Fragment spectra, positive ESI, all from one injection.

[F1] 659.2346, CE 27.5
MAIN PEAKS [>15%]: 553.208,581.203 [C32H29N4O7+ (loss of C2H6O3)],599.212,613.230 [C33H33N4O8+ (loss of CH2O2)],641.224 [C34H33N4O9+ (loss of H2O)],659.234 [C34H35N4O10+ (precursor)] | OTHER PEAKS [<15%]: 67.055 [C5H7+],79.055 [C6H7+],81.071 [C6H9+],91.055 [C7H7+],93.070 [C7H9+],95.086 [C7H11+],105.070 [C8H9+],119.086 [C9H11+],400.153,436.154 [C28H22NO4+],437.162 [C26H21N4O3+],493.191,508.174,512.166 [C25H26N3O9+],521.182,642.228
Interpretation: Likely Cc1c(CCC(=O)O)c2cc3[nH]c(cc4nc(cc5nc(cc1[nH]2)C(=O)C5(C)CC(=O)O)C(=O)C4(C)CC(=O)O)c(C)c3CCC(=O)O (C34H34N4O10, [M+H]+). Class: Tetrapyrroles and derivatives. Confidence 0.71.
Candidates for C34H34N4O10 [M+H]+, with the chance of each: Cc1c(CCC(=O)O)c2cc3[nH]c(cc4nc(cc5nc(cc1[nH]2)C(=O)C5(C)CC(=O)O)C(=O)C4(C)CC(=O)O)c(C)c3CCC(=O)O 0.71; something else 0.29

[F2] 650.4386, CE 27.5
MAIN PEAKS [>15%]: 86.097 [C5H12N+],125.000 [C2H6O4P+],184.073 [C5H15NO4P+] | OTHER PEAKS [<15%]: 60.082 [C3H10N+],71.074,98.985,104.107,650.440 [C33H65NO9P+ (precursor)]
Interpretation: Probably PC 25:1;O, C33H65NO9P, as [M]+. Confidence 0.70.

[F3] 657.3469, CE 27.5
MAIN PEAKS [>15%]: 55.055 [C4H7+],67.055 [C5H7+],69.034 [C4H5O+],79.055 [C6H7+],81.034 [C5H5O+],81.071 [C6H9+],83.050 [C5H7O+],83.086 [C6H11+],85.029 [C4H5O2+],91.055 [C7H7+],93.070 [C7H9+],95.050 [C6H7O+],95.086 [C7H11+],105.070 [C8H9+],119.086 [C9H11+],131.086 [C10H11+],147.117 [C11H15+],193.122 [C12H17O2+],211.133 [C12H19O3+],267.159 [C15H23O4+],285.170 [C15H25O5+],495.295 [C27H43O8+]
Interpretation: Ion C33H53O13+, likely [M+H]+ of C33H52O13; structure open. Confidence 0.75.

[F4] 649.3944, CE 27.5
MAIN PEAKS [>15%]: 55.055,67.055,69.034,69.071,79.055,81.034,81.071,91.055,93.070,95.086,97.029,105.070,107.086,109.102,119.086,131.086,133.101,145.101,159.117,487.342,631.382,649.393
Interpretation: Neutral losses: C6H10O5 to 487.342. Fragments with one fitting formula: 159.117 C12H15+, 145.101 C11H13+, 133.101 C10H13+, 131.086 C10H11+, 119.086 C9H11+, 109.102 C8H13+, 107.086 C8H11+, 105.070 C8H9+, 97.029 C5H5O2+, 95.086 C7H11+, 93.070 C7H9+.

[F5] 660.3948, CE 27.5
MAIN PEAKS [>15%]: 67.055 [C5H7+],79.055 [C6H7+],81.071 [C6H9+],93.070 [C7H9+],107.086 [C8H11+],149.132 [C11H17+],269.175 [C15H25O4+],463.305 [C27H43O6+] | OTHER PEAKS [<15%]: 55.055 [C4H7+],57.034 [C3H5O+],69.071 [C5H9+],83.086 [C6H11+],91.055 [C7H7+],95.086 [C7H11+],97.065 [C6H9O+],105.070 [C8H9+],117.070 [C9H9+],121.101 [C9H13+],133.101 [C10H13+],135.117 [C10H15+],159.117 [C12H15+],195.138 [C12H19O2+]
Interpretation: Ion C33H58NO12+, likely [M+NH4]+ of C33H54O12; structure open. Confidence 0.81.

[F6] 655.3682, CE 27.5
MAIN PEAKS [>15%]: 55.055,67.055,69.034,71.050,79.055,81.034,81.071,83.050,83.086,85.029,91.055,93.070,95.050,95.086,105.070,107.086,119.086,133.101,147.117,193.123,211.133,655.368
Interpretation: Fragments with one fitting formula: 147.117 C11H15+, 133.101 C10H13+, 119.086 C9H11+, 107.086 C8H11+, 105.070 C8H9+, 95.050 C6H7O+, 93.070 C7H9+, 91.055 C7H7+. Commonly read as 91.055 (benzyl or tropylium), though other structures fit.

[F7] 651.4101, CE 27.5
MAIN PEAKS [>15%]: 81.071 [C6H9+],93.070 [C7H9+],95.086 [C7H11+],105.070 [C8H9+],107.086 [C8H11+],109.101 [C8H13+],119.086 [C9H11+],121.101 [C9H13+],125.096 [C8H13O+],133.101 [C10H13+],145.101 [C11H13+],159.117 [C12H15+],173.133 [C13H17+],175.148 [C13H19+],187.148 [C14H19+],189.164 [C14H21+],201.164 [C15H21+],213.164 [C16H21+],215.180 [C16H23+],407.330 [C29H43O+],435.326,453.336 [C30H45O3+]
Interpretation: Likely Arjunglucoside II, CC1(C)CCC2(C(=O)OC3OC(CO)C(O)C(O)C3O)CCC3(C)C(=CCC4C5(C)CC(O)C(O)C(C)(CO)C5CCC43C)C2C1 or a close isomer (C36H58O10, [M+H]+). Confidence 0.71.

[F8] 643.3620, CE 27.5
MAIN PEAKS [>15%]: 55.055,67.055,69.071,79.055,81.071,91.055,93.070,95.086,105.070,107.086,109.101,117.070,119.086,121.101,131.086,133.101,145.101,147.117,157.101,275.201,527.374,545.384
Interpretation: Fragments with one fitting formula: 157.101 C12H13+, 147.117 C11H15+, 145.101 C11H13+, 133.101 C10H13+, 131.086 C10H11+, 121.101 C9H13+, 119.086 C9H11+, 117.070 C9H9+, 109.101 C8H13+, 107.086 C8H11+, 105.070 C8H9+, 95.086 C7H11+, 91.055 C7H7+. Commonly read as 91.055 (benzyl or tropylium), though other structures fit.

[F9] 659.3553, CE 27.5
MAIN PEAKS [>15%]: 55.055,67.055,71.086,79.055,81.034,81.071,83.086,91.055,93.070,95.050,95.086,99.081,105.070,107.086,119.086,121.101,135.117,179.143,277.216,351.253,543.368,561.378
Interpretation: Neutral losses: H3PO4 to 561.378. Fragments with one fitting formula: 135.117 C10H15+, 121.101 C9H13+, 119.086 C9H11+, 107.086 C8H11+, 105.070 C8H9+, 99.081 C6H11O+, 95.086 C7H11+.

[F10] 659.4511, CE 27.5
MAIN PEAKS [>15%]: 55.019 [C3H3O+],55.055 [C4H7+],67.055 [C5H7+],69.071 [C5H9+],79.055 [C6H7+],81.071 [C6H9+],91.055 [C7H7+],93.070 [C7H9+],95.050 [C6H7O+],95.086 [C7H11+],97.065 [C6H9O+],105.070 [C8H9+],107.086 [C8H11+],109.101 [C8H13+],117.070 [C9H9+],119.086 [C9H11+],121.101 [C9H13+],131.086 [C10H11+],133.101 [C10H13+],275.201 [C18H27O2+],291.195 [C18H27O3+],641.442 [C39H61O7+ (loss of H2O)]
Interpretation: Ion C39H63O8+, likely [M+H]+ of C39H62O8; structure open. Confidence 0.75.

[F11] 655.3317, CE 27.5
MAIN PEAKS [>15%]: 55.055 [C4H7+],57.034 [C3H5O+],67.055 [C5H7+],69.034 [C4H5O+],79.055 [C6H7+],81.034 [C5H5O+],81.071 [C6H9+],83.050 [C5H7O+],83.086 [C6H11+],85.029 [C4H5O2+],91.055 [C7H7+],93.070 [C7H9+],95.050 [C6H7O+],97.029 [C5H5O2+],105.070 [C8H9+],107.086 [C8H11+],109.102 [C8H13+],119.086 [C9H11+],121.101 [C9H13+],193.122 [C12H17O2+],211.133 [C12H19O3+],655.330 [C33H51O13+ (precursor)]
Interpretation: Ion formula probably C33H51O13+. Confidence 0.81.

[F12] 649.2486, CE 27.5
MAIN PEAKS [>15%]: 117.070 [C9H9+],145.065 [C10H9O+] | OTHER PEAKS [<15%]: 69.034,73.029,85.029 [C4H5O2+],97.029,115.054,127.039,133.050 [C5H9O4+],155.060
Interpretation: Ion formula probably C32H41O14+. Confidence 0.54.

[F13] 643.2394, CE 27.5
MAIN PEAKS [>15%]: 441.193 [C26H25N4O3+],453.153 [C23H23N3O7+•],467.171,555.224 [C31H31N4O6+ (loss of C3H4O3)],583.219 [C32H31N4O7+ (loss of C2H4O2)],643.239 [C34H35N4O9+ (precursor)] | OTHER PEAKS [<15%]: 411.145,412.153,425.162 [C25H21N4O3+],426.169,438.123,439.136,440.190,452.142,454.160,468.179,469.189,481.148 [C24H23N3O8+•],496.172 [C25H26N3O8+],527.235,584.221,615.245 [C33H35N4O8+ (loss of CO)]
Interpretation: Ion formula probably C34H35N4O9+. Confidence 0.81.

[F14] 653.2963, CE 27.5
MAIN PEAKS [>15%]: 465.229,503.244,535.271,579.260 [C34H35N4O5+ (loss of C3H6O2)],594.283 [C35H38N4O5+•],621.271 [C36H37N4O6+ (loss of CH4O)],653.297 [C37H41N4O7+ (precursor)] | OTHER PEAKS [<15%]: 391.191,405.208 [C27H25N4+],406.214 [C26H30O4+•],419.228,420.231,421.238,433.204 [C28H25N4O+],450.205,452.220,460.225,479.245 [C30H31N4O2+],480.251,488.223 [C33H30NO3+],507.277,551.265 [C33H35N4O4+]
Interpretation: Ion C37H41N4O7+, likely [M+H]+ of C37H40N4O7; structure open. Confidence 0.74.
Candidates for C37H40N4O7 [M+H]+, with the chance of each: C=Cc1c2[nH]c(c1C)C=C1N=C(C(=C(O)C(=O)OC)C3=NC(=CC4=NC(=C2)C(C)=C4CC)C(C)=C3C(=O)OC)C(CCC(=O)OC)C1C 0.07; C=Cc1c(C)c2cc3nc(c4c5nc(cc6[nH]c(cc1[nH]2)c(C)c6CC)C(C)=C5C(=O)OC4(OC)C(=O)OC)C(CCC(=O)OC)C3C 0.04; something else 0.89

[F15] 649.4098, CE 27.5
MAIN PEAKS [>15%]: 95.086 [C7H11+],107.086 [C8H11+],117.034 [C8H5O+],119.086 [C9H11+],145.028 [C9H5O2+],177.055 [C10H9O3+],189.164 [C14H21+],195.065 [C10H11O4+],203.179 [C15H23+],437.341 [C30H45O2+] | OTHER PEAKS [<15%]: 67.055 [C5H7+],81.070 [C6H9+],93.071 [C7H9+],105.070 [C8H9+],109.101 [C8H13+],121.101 [C9H13+],133.101 [C10H13+],135.117 [C10H15+],147.117 [C11H15+],177.163 [C13H21+],201.164 [C15H21+],215.179 [C16H23+]
Interpretation: Tentatively Eucalyptolic acid, COc1cc(C=CC(=O)OC2C(O)CC3(C)C(CCC4(C)C3CC=C3C5CC(C)(C)CCC5(C(=O)O)CCC34C)C2(C)C)ccc1O or a related isomer (C40H56O7, [M+H]+). Confidence 0.52.

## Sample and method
Study organism: Carya illinoinensis
MS platform: Q Exactive
Study: Reference metabolome of Carya illinoinensis, several tissues, redundant spectra removed
